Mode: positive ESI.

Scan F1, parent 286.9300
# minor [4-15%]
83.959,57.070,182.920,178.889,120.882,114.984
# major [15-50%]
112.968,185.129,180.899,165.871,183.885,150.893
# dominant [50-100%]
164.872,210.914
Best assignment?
Low-mass fragments fit 57.070 C4H9+.

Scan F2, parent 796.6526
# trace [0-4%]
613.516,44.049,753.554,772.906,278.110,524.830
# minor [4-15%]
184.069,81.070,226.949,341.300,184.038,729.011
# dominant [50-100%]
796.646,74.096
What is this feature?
Low-mass fragments fit 81.070 C6H9+, 74.096 C4H12N+, 44.049 C2H6N+.

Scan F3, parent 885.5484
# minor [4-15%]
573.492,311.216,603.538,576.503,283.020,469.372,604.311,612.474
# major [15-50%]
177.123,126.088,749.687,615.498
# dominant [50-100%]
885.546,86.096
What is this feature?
Low-mass fragments fit 86.096 C5H12N+.

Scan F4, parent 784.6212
# trace [0-4%]
707.145,631.894
# minor [4-15%]
226.944,74.094,328.254,430.977,541.417,527.413,280.938,236.237 [C16H30N+],200.947,643.496
# major [15-50%]
56.050 [C3H6N+]
# dominant [50-100%]
184.073 [C5H15NO4P+]
What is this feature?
Tentative composition C45H87NO7P+. Estimated probability 0.74.

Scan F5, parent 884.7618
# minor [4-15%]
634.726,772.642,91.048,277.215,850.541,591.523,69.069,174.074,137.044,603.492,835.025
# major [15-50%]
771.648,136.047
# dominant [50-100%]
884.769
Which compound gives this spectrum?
Low-mass fragments fit 69.069 C5H9+.

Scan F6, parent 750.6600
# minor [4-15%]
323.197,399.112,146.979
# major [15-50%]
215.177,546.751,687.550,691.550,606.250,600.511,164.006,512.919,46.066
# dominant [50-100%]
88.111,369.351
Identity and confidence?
Low-mass fragments fit 88.111 C5H14N+, 46.066 C2H8N+.

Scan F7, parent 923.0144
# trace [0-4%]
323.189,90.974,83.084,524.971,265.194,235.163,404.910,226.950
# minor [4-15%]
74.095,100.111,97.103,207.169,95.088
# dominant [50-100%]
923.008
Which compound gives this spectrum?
Low-mass fragments fit 100.111 C6H14N+, 83.084 C6H11+, 74.095 C4H12N+.

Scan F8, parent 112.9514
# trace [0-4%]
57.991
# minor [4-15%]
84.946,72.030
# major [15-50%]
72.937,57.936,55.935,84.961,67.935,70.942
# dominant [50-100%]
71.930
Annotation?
Likely inorganic or metal-containing ion. Estimated probability 0.80.

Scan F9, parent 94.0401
# trace [0-4%]
40.042,52.054,77.073
# minor [4-15%]
53.039
# major [15-50%]
52.019 [C3H2N+ (loss of CH2N2)],41.039
# dominant [50-100%]
40.019 [C2H2N+ (loss of C2H2N2)],77.038,67.029 [C3H3N2+ (loss of HCN)]
Annotation?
C4H4N3+; most likely C4H3N3 as [M+H]+. No structure assigned. Estimated probability 0.89.
Structure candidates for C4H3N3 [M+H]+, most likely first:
  2-(aminomethylidene)propanedinitrile, N#CC(C#N)=CN (0.08)
  1H-imidazole-5-carbonitrile, N#Cc1cnc[nH]1 (0.06)
  not listed (0.86)

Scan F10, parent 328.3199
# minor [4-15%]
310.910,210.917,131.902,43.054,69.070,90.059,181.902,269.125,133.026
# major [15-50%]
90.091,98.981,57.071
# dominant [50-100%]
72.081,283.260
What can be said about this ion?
Tentative composition C20H42NO2+. This scan alone may not settle the call.

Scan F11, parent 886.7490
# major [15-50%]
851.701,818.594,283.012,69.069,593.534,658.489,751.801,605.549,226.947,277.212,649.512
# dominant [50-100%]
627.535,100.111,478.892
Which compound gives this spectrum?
Low-mass fragments fit 100.111 C6H14N+.

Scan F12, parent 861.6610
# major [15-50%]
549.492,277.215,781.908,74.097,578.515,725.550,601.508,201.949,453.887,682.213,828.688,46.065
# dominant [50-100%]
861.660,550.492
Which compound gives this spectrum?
Low-mass fragments fit 74.097 C4H12N+, 46.065 C2H8N+.

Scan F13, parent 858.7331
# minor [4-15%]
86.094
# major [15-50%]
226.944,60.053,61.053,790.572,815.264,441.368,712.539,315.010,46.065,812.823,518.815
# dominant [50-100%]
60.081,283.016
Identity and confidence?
Low-mass fragments fit 60.081 C3H10N+, 46.065 C2H8N+.

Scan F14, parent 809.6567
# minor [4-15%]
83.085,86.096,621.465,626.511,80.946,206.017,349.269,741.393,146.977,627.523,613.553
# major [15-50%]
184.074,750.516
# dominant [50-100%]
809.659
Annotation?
Low-mass fragments fit 86.096 C5H12N+, 83.085 C6H11+.

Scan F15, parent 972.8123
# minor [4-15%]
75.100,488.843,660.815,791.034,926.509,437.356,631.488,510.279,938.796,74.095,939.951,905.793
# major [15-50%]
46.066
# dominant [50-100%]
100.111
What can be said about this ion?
Low-mass fragments fit 100.111 C6H14N+, 74.095 C4H12N+, 46.066 C2H8N+.

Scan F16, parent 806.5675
# minor [4-15%]
801.556,561.487 [C36H65O4+],724.524 [C41H75NO7P+ (loss of C5H6O)],546.450 [C34H60NO4+],603.526,602.959
# major [15-50%]
184.073 [C5H15NO4P+],508.444,509.441,749.508 [C43H74O8P+ (loss of C3H7N)],589.507,747.488
# dominant [50-100%]
806.563 [C46H81NO8P+ precursor],46.065 [C2H8N+]
What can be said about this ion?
Tentative composition C46H81NO8P+. Estimated probability 0.74.

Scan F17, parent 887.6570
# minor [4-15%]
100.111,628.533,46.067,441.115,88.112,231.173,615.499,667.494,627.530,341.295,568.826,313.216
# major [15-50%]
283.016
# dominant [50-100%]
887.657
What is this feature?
Low-mass fragments fit 88.112 C5H14N+.

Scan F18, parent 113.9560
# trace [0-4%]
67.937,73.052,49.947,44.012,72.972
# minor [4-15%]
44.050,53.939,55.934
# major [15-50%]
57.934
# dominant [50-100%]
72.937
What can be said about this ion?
Likely inorganic or metal-containing ion. Estimated probability 0.80.

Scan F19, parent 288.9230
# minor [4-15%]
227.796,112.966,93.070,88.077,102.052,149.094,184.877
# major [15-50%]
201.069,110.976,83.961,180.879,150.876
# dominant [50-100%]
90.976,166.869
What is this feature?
Low-mass fragments fit 88.077 C4H10NO+.

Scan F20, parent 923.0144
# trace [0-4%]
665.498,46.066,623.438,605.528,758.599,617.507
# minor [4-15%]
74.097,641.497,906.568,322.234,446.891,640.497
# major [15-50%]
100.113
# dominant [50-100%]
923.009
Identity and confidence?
Low-mass fragments fit 100.113 C6H14N+, 74.097 C4H12N+, 46.066 C2H8N+.

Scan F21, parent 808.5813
# minor [4-15%]
132.963,626.511,360.258,440.245,74.096 [C4H12N+],190.094
# major [15-50%]
86.097 [C5H12N+],46.066 [C2H8N+],184.069,625.514,146.980,106.963
# dominant [50-100%]
808.580 [C44H84NNaO8P+ precursor],749.500
Best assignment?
Tentative composition C44H84NNaO8P+. Likely class: Glycerophospholipids. Estimated probability 0.81.

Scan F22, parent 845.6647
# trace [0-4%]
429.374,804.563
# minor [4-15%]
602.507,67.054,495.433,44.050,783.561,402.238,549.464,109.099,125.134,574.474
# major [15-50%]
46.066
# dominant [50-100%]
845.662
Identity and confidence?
Low-mass fragments fit 67.054 C5H7+, 46.066 C2H8N+, 44.050 C2H6N+.

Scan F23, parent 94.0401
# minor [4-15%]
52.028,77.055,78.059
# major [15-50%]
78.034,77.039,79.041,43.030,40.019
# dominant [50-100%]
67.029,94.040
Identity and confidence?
Tentative composition C4H4N3+.

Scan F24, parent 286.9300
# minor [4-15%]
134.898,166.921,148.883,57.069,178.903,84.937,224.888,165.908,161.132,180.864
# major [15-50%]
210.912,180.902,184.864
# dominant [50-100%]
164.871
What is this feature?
Low-mass fragments fit 57.069 C4H9+.

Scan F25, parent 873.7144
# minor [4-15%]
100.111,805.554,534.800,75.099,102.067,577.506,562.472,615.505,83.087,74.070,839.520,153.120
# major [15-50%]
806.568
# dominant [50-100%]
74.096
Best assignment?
Low-mass fragments fit 100.111 C6H14N+, 74.096 C4H12N+.

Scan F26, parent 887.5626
# trace [0-4%]
114.067,494.820,759.005,416.937
# minor [4-15%]
575.506 [C37H67O4+],504.367,546.777,241.195 [C18H25+],111.077 [C5H12NaO+],261.792,605.547
# major [15-50%]
283.018 [C6H13NaO9P+],627.540 [C36H77NaO4P+]
# dominant [50-100%]
887.556 [C45H85NaO13P+ precursor]
Annotation?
Probably PI 36:1, C45H85O13P, as [M+Na]+. Estimated probability 0.74.

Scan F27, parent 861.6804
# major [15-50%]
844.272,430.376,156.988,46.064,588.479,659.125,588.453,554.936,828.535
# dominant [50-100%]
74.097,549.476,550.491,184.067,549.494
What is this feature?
Low-mass fragments fit 74.097 C4H12N+, 46.064 C2H8N+.

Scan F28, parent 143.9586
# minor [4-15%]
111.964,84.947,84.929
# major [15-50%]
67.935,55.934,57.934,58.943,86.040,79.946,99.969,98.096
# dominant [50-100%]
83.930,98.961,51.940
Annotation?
Likely inorganic or metal-containing ion. Estimated probability 0.80.

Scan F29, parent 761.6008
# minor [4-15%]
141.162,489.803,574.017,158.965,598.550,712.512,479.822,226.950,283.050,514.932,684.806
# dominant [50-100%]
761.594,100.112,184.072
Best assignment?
Low-mass fragments fit 100.112 C6H14N+.

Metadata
Sample origin: Homo sapiens
Acquired on: 6545 Q-TOF LC/MS
Study design: The study tests how chromatographic conditions affect compound identification in untargeted metabolomics of human samples. HILIC and reversed-phase LC were compared while varying injection volume, sample dilution, gradient length and iterative acquisition.
Project: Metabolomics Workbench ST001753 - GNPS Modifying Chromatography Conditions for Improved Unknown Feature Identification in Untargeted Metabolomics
Keywords: GNPS
